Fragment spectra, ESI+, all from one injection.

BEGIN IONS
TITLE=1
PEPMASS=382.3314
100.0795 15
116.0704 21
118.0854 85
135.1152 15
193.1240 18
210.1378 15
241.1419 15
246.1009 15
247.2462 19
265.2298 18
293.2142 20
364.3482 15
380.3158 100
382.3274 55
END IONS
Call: Best ion formula, uncertain: C23H44NO3+. Retention 7.5 min.

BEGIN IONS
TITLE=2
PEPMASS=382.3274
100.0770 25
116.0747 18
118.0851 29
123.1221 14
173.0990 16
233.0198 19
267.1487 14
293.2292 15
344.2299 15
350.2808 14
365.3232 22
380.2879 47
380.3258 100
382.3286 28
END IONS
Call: Best ion formula, uncertain: C23H44NO3+. This scan alone may not settle the call. Much of the strong signal is not assigned to this ion. Retention 7.5 min.

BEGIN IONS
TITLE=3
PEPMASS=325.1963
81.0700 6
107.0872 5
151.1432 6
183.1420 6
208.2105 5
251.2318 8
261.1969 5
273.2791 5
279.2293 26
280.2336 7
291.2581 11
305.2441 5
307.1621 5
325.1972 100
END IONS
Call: Small ions: 107.0872 C8H11+. Retention 7.5 min.

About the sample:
Source given for the study: environmental samples
Instrument: maXis
Study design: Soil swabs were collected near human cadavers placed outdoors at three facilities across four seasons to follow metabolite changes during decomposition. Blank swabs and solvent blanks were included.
Sample: treatment: cadaver decomposition; method: reverse phase C18, positive ESI, maXis II; material: soil swab near human cadaver; setting: temperate forest facility
Title: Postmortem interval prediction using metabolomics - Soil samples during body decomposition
